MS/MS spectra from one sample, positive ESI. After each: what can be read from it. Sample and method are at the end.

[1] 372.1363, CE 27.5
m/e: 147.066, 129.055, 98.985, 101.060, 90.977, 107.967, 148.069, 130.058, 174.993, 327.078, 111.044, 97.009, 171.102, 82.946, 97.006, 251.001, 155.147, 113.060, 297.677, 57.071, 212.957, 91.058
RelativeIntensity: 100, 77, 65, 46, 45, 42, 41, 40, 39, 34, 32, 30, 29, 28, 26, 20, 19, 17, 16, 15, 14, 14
Neutral losses: C2H7N to 327.078. By mass alone: 171.102 C9H15O3+, 147.066 C6H11O4+, 129.055 C6H9O3+, 113.060 C6H9O2+, 111.044 C6H7O2+, 101.060 C5H9O2+. No formula scored well. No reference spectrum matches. The spectrum may be mixed. Observed at 397 s.

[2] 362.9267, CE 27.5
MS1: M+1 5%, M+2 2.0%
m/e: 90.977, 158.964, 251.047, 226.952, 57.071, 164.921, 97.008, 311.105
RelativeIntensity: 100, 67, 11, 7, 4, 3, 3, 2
Likely salt cluster ion: C5H5O10Na6+. Confidence 0.94. Observed at 398 s.

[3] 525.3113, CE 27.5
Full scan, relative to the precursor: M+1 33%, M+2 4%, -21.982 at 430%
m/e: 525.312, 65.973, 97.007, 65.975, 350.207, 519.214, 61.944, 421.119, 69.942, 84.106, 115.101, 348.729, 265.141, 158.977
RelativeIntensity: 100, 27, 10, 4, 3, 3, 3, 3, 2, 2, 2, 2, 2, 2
Composition C30H47NaO4P+; not identified further. This ion alone may not settle the call. Observed at 399 s.

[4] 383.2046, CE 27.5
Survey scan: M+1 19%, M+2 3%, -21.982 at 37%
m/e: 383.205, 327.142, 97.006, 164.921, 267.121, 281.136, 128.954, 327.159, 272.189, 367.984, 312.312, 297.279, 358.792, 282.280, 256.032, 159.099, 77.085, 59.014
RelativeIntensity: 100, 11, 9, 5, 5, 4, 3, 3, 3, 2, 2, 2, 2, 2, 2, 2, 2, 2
Composition C18H32NaO7+; not identified further. A better scan would help confirm this. Observed at 399 s.

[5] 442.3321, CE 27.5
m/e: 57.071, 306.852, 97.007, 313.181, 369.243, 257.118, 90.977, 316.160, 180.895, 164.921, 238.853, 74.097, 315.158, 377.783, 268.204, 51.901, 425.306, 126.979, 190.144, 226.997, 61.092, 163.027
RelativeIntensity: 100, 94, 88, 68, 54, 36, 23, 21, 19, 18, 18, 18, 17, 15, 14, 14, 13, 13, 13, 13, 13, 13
Tentative composition C28H44NO3+. A better scan would help confirm this. The spectrum may be mixed. Observed at 400 s.

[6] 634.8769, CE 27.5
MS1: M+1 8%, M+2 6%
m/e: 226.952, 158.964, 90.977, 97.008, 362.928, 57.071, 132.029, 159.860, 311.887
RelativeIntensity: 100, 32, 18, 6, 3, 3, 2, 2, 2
Reads as inorganic or metal-containing ion. Confidence 0.80. Observed at 400 s.

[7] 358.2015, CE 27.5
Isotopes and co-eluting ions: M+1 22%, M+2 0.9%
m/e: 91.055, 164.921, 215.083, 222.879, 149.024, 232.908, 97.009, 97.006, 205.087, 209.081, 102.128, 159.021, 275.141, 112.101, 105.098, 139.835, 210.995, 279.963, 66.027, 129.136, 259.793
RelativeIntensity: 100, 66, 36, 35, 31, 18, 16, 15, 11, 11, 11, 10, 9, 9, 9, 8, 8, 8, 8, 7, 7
Tentative composition C21H28NO4+. A better scan would help confirm this. Much of the strong signal is not assigned to this ion. Observed at 404 s.

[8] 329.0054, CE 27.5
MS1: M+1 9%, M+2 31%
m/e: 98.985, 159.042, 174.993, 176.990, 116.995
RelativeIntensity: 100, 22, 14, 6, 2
Tentative composition C9H19Cl3O4P+. The selected precursor is its M+2 isotope peak. Observed at 404 s.

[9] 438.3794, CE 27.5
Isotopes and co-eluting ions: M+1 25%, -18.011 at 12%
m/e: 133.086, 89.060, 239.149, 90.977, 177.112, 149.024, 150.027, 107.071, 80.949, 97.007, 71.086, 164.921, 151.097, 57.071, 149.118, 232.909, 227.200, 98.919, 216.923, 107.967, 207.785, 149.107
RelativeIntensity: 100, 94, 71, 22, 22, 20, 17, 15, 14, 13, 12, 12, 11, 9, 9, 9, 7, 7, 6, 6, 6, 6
assignment: -, -, C10H23O6+ (C13H29N lost), -, -, -, -, C4H11O3+, -, -, C5H11+, -, C6H15O4+, C4H9+, C7H17O3+, -, C14H27O2+, -, -, -, -, -
C23H52NO6+; most likely C23H48O6 as [M+NH4]+. No structure assigned. Confidence 0.85. Observed at 404 s.
Chance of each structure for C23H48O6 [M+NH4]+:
2-[2-[2-[2-(2-tridecoxyethoxy)ethoxy]ethoxy]ethoxy]ethanol, CCCCCCCCCCCCCOCCOCCOCCOCCOCCO (0.13)
CCCCCCCCCCCC(C)OCCOCCOCCOCCOCCO (in silico) (0.08)
CCCCCCCC(CCCCC)OCCOCCOCCOCCOCCO (0.03)
none of these (0.76)

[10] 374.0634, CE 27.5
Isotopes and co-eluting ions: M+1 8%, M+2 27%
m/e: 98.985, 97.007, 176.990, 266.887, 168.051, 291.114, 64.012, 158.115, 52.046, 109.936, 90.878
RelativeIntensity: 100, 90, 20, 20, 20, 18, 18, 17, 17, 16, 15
Reads as inorganic or metal-containing ion. A better scan would help confirm this. Confidence 0.78. Observed at 407 s.

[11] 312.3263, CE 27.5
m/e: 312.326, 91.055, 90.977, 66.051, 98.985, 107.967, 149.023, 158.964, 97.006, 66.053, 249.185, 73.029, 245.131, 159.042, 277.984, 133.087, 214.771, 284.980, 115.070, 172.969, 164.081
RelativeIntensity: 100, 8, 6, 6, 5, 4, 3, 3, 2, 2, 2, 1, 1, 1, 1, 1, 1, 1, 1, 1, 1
Tentative composition C20H42NO+. A better scan would help confirm this. The spectrum may be mixed. Observed at 407 s.

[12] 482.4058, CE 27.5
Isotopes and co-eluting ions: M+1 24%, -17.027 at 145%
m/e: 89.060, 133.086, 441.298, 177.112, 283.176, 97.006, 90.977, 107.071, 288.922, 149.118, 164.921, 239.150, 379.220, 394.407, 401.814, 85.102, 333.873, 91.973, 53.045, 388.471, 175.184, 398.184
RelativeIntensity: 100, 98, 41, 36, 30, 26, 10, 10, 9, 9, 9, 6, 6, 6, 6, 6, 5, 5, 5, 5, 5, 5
assignment: -, -, -, -, C12H27O7+ (C13H29N lost), -, -, C4H11O3+, -, C7H17O3+, -, C10H23O6+, -, -, -, C6H13+, -, -, -, -, -, -
C25H56NO7+; most likely C25H52O7 as [M+NH4]+. No structure assigned. Confidence 0.87. Observed at 410 s.
Chance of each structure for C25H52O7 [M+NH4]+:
CCCCCCCCCCCCCOCCOCCOCCOCCOCCOCCO (0.27)
CCCCCCCCCCCC(C)OCCOCCOCCOCCOCCOCCO (in silico) (0.08)
none of these (0.65)

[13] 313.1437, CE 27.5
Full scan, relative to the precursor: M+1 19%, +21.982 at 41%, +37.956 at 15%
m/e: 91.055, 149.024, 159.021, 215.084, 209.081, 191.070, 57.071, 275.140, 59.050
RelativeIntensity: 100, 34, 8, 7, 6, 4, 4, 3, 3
assignment: C7H7+, C8H5O3+ (C11H16O lost), -, -, C11H13O4+ (C8H8 lost), C11H11O3+ (C8H10O lost), -, -, -
[M+H]+ of C19H20O4; probably Benzyl butyl phthalate, CCCCOC(=O)c1ccccc1C(=O)OCc1ccccc1 or a near isomer. Confidence 0.83. Observed at 411 s.
Chance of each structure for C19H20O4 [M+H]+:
Benzyl butyl phthalate, CCCCOC(=O)c1ccccc1C(=O)OCc1ccccc1 (0.83)
none of these (0.17)

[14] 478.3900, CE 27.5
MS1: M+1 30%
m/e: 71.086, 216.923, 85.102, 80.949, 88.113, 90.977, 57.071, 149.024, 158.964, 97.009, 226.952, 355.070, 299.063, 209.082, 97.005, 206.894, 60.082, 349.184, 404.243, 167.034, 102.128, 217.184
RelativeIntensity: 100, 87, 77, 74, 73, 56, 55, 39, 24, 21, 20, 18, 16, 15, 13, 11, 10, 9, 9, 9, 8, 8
assignment: C5H11+, -, C6H13+, -, -, -, C4H9+, C8H5O3+, -, -, -, -, -, C11H13O4+, -, -, -, -, -, C8H7O4+, -, -
Tentative composition C29H52NO4+. Confidence 0.72. Observed at 411 s.

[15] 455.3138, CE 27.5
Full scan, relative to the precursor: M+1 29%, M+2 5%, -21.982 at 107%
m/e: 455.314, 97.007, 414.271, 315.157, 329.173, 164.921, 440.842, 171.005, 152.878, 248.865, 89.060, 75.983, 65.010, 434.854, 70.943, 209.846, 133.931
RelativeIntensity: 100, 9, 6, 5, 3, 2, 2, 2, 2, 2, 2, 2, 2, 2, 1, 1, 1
Composition C27H44NaO4+; not identified further. A better scan would help confirm this. Observed at 412 s.

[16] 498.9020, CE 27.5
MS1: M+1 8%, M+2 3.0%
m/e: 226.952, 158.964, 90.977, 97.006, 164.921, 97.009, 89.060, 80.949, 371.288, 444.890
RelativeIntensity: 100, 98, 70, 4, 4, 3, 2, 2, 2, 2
Likely salt cluster ion: C7H3O10F6Na6+. Confidence 0.96. Observed at 412 s.

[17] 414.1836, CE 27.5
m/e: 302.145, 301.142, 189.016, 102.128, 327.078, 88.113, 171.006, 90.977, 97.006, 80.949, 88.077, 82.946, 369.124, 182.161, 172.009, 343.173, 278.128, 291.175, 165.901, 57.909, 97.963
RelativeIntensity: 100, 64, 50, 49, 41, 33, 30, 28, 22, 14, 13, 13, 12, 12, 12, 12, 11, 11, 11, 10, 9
By mass alone: 102.128 C6H16N+, 88.113 C5H14N+. No formula scored well. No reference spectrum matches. The spectrum may be mixed. Observed at 413 s.

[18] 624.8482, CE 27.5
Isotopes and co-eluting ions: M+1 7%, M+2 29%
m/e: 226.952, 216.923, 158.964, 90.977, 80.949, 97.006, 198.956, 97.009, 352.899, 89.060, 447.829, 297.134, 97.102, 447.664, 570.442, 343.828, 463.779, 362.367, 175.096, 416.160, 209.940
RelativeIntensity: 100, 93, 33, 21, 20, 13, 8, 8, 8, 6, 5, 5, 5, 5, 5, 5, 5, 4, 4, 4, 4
Reads as inorganic or metal-containing ion. Confidence 0.80. Observed at 413 s.

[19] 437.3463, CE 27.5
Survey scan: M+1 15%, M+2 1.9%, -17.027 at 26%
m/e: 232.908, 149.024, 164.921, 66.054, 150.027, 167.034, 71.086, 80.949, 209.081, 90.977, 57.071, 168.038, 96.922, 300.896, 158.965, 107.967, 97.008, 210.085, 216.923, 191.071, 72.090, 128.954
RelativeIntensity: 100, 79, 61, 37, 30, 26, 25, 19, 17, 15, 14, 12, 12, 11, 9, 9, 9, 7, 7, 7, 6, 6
Composition C26H46NO4+; not identified further. The selected precursor is its M+1 isotope peak. Observed at 414 s.

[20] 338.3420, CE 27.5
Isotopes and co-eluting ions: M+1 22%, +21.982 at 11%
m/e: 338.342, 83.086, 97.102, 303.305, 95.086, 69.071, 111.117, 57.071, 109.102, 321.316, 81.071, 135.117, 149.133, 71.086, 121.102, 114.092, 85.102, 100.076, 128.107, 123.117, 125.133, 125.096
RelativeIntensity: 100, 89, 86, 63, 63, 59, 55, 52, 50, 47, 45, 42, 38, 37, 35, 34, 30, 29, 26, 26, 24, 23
assignment: C22H44NO+ (precursor), C6H11+, C7H13+, C22H39+ (H2O + NH3 lost), C7H11+, C5H9+, C8H15+, C4H9+, C8H13+, C22H41O+ (NH3 lost), C6H9+, C10H15+, C11H17+ (C11H27NO lost), C5H11+, C9H13+, C6H12NO+, C6H13+, C5H10NO+, C7H14NO+, C9H15+, C9H17+, C8H13O+
C22H44NO+; most likely C22H43NO as [M+H]+. No structure assigned. Confidence 0.95. Observed at 414 s.

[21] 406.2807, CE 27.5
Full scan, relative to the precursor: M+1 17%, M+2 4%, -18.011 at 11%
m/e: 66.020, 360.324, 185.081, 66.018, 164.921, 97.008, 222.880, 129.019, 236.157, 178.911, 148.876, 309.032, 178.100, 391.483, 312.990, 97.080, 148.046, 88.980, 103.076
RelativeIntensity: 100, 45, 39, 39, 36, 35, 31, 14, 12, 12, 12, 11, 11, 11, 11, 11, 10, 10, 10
Tentative composition C20H40NO7+. The call may need more than this one scan. Much of the strong signal is not assigned to this ion. Observed at 416 s.

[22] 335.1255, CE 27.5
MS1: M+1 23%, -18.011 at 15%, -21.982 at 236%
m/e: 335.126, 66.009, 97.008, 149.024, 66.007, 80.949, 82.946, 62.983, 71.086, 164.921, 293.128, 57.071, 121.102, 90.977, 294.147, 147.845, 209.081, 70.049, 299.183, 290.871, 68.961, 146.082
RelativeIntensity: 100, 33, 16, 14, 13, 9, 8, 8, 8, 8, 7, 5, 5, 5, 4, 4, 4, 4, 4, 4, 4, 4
Composition C19H20NaO4+; not identified further. This ion alone may not settle the call. Observed at 418 s.

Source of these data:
Sample origin: Homo sapiens
MS platform: Thermo Q Exactive Orbitrap
Time: day 0
Method: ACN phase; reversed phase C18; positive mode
Strain: TERT-hWA
Extract: ACN phase
Material: Adipocyte spheroids
Treatment: adipogenic differentiation cocktail
Study: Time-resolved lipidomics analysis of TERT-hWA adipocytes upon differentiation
